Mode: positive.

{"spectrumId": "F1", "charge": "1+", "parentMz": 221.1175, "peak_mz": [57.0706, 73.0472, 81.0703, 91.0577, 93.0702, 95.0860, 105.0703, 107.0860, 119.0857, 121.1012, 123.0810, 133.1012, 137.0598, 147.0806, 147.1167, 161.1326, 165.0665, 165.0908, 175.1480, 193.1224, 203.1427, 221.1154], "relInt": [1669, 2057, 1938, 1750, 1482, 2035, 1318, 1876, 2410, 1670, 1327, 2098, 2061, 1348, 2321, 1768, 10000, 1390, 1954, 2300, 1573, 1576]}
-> The ion is C13H17O3+. (p = 0.99). Eluted at 571 s.
Peaks:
  57.0706 C4H9+
  81.0703 C6H9+
  93.0702 C7H9+
  95.0860 C7H11+
  105.0703 C8H9+
  107.0860 C8H11+
  119.0857 C9H11+
  121.1012 C9H13+
  123.0810 C8H11O+
  133.1012 C10H13+
  137.0598 C8H9O2+
  147.0806 C10H11O+
  147.1167 C11H15+
  165.0908 C10H13O2+
  193.1224 C12H17O2+
  221.1154 C13H17O3+ (precursor)

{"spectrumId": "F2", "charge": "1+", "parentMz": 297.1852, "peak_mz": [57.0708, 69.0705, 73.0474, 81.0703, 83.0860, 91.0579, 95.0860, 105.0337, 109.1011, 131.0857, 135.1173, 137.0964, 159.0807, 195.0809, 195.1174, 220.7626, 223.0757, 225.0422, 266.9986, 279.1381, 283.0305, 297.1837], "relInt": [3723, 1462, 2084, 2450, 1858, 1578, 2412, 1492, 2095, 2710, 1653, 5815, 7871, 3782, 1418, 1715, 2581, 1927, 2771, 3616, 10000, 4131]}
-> Tentative composition C20H25O2+. This scan alone may not settle the call. (p = 0.82). Eluted at 571 s.
Peaks:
  57.0708 C4H9+
  69.0705 C5H9+
  81.0703 C6H9+
  83.0860 C6H11+
  95.0860 C7H11+
  105.0337 C7H5O+
  109.1011 C8H13+
  131.0857 C10H11+
  135.1173 C10H15+
  137.0964 C9H13O+
  159.0807 C11H11O+
  195.0809 C14H11O+
  195.1174 C15H15+
  297.1837 C20H25O2+ (precursor)

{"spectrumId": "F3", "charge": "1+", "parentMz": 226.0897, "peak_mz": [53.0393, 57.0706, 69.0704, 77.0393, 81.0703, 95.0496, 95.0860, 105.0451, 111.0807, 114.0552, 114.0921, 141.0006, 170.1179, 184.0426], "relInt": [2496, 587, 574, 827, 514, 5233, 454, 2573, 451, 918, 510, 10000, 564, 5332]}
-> C11H16NO2S+; most likely C11H15NO2S as [M+H]+. No structure assigned. (p = 0.89). Eluted at 556 s.
Peaks:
  53.0393 C4H5+
  57.0706 C4H9+
  69.0704 C5H9+
  77.0393 C6H5+
  81.0703 C6H9+
  95.0496 C6H7O+
  95.0860 C7H11+
  111.0807 C7H11O+
  114.0552 C5H8NO2+
  114.0921 C6H12NO+
  141.0006 C6H5O2S+
  184.0426 C8H10NO2S+
Structure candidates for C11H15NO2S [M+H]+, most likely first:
  N-pent-4-en-2-ylbenzenesulfonamide, C=CCC(C)NS(=O)(=O)c1ccccc1, p=0.19
  none of these, p=0.81

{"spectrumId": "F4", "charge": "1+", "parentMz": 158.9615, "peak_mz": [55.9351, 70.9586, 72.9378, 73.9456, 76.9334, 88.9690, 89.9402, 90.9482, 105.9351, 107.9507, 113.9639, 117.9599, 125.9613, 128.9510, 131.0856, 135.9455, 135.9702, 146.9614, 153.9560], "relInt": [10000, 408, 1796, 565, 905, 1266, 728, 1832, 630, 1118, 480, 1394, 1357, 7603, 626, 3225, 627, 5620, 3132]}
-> Likely inorganic or metal-containing ion. (p = 0.80). Eluted at 555 s.

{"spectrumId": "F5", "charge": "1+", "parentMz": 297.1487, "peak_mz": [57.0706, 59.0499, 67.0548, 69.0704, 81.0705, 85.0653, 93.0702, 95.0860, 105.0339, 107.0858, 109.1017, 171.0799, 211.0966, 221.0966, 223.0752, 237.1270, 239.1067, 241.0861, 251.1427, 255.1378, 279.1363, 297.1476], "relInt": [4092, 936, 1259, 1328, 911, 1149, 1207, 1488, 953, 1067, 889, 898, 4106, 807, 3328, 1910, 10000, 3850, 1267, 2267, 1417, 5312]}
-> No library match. No confident formula. Losses from the precursor: C2H2O to 255.1378, C4H8 to 241.0861. Low-mass fragments fit 109.1017 C8H13+, 107.0858 C8H11+, 95.0860 C7H11+, 93.0702 C7H9+, 85.0653 C5H9O+, 81.0705 C6H9+, 69.0704 C5H9+, 67.0548 C5H7+, 57.0706 C4H9+. Eluted at 560 s.

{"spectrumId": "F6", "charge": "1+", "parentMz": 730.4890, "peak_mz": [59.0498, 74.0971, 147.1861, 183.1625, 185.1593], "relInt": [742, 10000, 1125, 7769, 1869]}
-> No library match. Candidate ion formulas, none certain: C42H68NO9+, score 0.65. The first would be C42H67NO9 as [M+H]+. Assuming C42H68NO9+: peaks explained: 74.0971 C4H12N+, 59.0498 C3H7O+. Eluted at 573 s.

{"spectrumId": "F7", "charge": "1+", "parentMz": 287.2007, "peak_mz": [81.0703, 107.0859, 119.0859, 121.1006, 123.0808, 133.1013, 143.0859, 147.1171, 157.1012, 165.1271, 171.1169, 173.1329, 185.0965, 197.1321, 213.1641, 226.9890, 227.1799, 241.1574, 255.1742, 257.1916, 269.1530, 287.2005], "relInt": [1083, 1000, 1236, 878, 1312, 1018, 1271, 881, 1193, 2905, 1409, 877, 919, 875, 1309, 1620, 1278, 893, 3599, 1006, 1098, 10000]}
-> The ion is C19H27O2+. (p = 1.00). Eluted at 559 s.
Peaks:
  81.0703 C6H9+
  107.0859 C8H11+
  119.0859 C9H11+
  123.0808 C8H11O+
  133.1013 C10H13+
  143.0859 C11H11+
  147.1171 C11H15+
  157.1012 C12H13+
  165.1271 C11H17O+
  171.1169 C13H15+
  173.1329 C13H17+
  185.0965 C13H13O+
  213.1641 C16H21+
  227.1799 C17H23+
  257.1916 C18H25O+
  287.2005 C19H27O2+ (precursor)

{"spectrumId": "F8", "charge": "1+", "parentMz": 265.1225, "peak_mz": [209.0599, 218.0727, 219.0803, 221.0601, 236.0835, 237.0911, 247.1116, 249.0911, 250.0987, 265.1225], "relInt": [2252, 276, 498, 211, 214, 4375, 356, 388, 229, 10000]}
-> C18H17O2+; most likely C18H16O2 as [M+H]+. No structure assigned. (p = 0.84). Eluted at 572 s.
Peaks:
  209.0599 C14H9O2+
  219.0803 C16H11O+
  221.0601 C15H9O2+
  237.0911 C16H13O2+
  249.0911 C17H13O2+
  265.1225 C18H17O2+ (precursor)
Structure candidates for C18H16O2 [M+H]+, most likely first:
  1,2-diethylanthracene-9,10-dione, CCc1ccc2c(c1CC)C(=O)c1ccccc1C2=O, p=0.12
  1,3-diethylanthracene-9,10-dione, CCc1cc(CC)c2c(c1)C(=O)c1ccccc1C2=O, p=0.04
  2,3-diethylanthracene-9,10-dione, CCc1cc2c(cc1CC)C(=O)c1ccccc1C2=O, p=0.04
  none of these, p=0.80

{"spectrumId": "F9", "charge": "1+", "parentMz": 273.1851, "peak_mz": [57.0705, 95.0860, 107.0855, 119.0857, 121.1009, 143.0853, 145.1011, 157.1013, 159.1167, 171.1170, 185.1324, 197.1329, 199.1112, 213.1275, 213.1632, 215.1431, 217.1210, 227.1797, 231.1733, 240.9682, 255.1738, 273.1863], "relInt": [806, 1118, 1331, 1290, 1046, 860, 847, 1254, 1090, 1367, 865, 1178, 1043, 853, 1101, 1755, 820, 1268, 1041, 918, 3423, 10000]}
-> The ion is C18H25O2+. (p = 0.97). Eluted at 559 s.
Peaks:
  57.0705 C4H9+
  95.0860 C7H11+
  107.0855 C8H11+
  119.0857 C9H11+
  121.1009 C9H13+
  143.0853 C11H11+
  145.1011 C11H13+
  157.1013 C12H13+
  159.1167 C12H15+
  171.1170 C13H15+
  185.1324 C14H17+
  197.1329 C15H17+
  213.1275 C15H17O+
  215.1431 C15H19O+
  227.1797 C17H23+
  273.1863 C18H25O2+ (precursor)

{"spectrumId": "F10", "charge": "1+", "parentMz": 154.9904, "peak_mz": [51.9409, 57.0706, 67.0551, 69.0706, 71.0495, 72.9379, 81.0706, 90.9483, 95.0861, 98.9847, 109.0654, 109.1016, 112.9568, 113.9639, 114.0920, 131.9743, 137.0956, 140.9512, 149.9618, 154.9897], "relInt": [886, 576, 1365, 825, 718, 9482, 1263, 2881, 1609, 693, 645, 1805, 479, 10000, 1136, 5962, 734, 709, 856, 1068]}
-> Probably not a sample metabolite as such: iron adduct ion, FeC4H7N2O+. (p = 0.95). Eluted at 560 s.

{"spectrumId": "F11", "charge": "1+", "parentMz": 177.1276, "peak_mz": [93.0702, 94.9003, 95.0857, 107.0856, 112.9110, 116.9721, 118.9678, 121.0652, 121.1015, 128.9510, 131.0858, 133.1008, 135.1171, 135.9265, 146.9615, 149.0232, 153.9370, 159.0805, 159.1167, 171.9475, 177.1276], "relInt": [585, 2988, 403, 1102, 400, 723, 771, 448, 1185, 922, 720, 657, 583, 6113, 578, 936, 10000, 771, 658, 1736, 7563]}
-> C12H17O+; most likely C12H16O as [M+H]+. No structure assigned. Much of the strong signal is not assigned to this ion. Eluted at 568 s.

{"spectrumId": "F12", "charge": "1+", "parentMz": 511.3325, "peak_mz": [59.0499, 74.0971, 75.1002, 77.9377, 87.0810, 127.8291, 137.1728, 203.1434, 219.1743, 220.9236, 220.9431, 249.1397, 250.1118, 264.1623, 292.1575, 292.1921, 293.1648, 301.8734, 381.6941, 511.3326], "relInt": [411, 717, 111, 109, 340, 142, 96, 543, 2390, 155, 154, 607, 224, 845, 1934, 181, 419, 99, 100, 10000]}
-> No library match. No confident formula. Low-mass fragments fit 87.0810 C5H11O+, 74.0971 C4H12N+. Eluted at 554 s.

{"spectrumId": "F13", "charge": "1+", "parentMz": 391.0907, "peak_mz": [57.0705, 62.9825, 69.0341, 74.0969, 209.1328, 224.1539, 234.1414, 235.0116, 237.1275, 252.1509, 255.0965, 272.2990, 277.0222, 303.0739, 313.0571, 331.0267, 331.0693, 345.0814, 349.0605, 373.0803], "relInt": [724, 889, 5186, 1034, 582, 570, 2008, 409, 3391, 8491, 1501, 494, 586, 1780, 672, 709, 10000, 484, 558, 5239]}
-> C20H24BrO3+; most likely C20H23BrO3 as [M+H]+. No structure assigned. This scan alone may not settle the call. (p = 0.74). Eluted at 573 s.
Peaks:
  57.0705 C4H9+
  69.0341 C4H5O+
  209.1328 C16H17+
  234.1414 C18H18+•
  237.1275 C17H17O+
  252.1509 C18H20O+•
  373.0803 C20H22BrO2+

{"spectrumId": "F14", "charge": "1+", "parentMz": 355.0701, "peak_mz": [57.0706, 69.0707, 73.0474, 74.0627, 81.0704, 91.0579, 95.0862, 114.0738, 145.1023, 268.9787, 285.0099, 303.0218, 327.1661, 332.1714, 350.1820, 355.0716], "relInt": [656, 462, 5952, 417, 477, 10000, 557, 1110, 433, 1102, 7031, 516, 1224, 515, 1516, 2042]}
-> Likely siloxane background ion. (p = 0.95). Eluted at 561 s.

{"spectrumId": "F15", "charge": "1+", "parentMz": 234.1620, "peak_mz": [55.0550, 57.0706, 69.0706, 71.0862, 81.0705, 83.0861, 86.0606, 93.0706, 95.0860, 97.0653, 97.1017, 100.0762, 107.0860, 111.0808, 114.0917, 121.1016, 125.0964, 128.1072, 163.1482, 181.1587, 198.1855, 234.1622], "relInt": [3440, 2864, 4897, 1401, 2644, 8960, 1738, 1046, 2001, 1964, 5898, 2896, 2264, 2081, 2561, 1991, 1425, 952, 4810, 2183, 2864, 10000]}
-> Tentative composition C12H25ClNO+. (p = 0.54). Eluted at 564 s.
Peaks:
  55.0550 C4H7+
  57.0706 C4H9+
  69.0706 C5H9+
  71.0862 C5H11+
  81.0705 C6H9+
  83.0861 C6H11+
  86.0606 C4H8NO+
  93.0706 C7H9+
  95.0860 C7H11+
  97.0653 C6H9O+
  97.1017 C7H13+
  100.0762 C5H10NO+
  107.0860 C8H11+
  111.0808 C7H11O+
  114.0917 C6H12NO+
  121.1016 C9H13+
  125.0964 C8H13O+
  128.1072 C7H14NO+
  198.1855 C12H24NO+
  234.1622 C12H25ClNO+ (precursor)
Structure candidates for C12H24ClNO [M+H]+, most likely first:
  12-chlorododecanamide, NC(=O)CCCCCCCCCCCCl, p=0.37
  none of these, p=0.63

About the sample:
Source given for the study: environmental samples
Mass spectrometer: Q Exactive HF
Preparation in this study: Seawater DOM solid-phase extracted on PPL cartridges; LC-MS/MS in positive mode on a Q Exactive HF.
This injection: setting: incubation experiment E1; method: LC-MS/MS positive mode, Q Exactive HF; material: seawater dissolved organic matter; extract: PPL solid-phase extraction
Project: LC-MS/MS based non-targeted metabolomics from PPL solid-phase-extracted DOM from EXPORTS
Tags: DOM, LC-MS/MS
Accession: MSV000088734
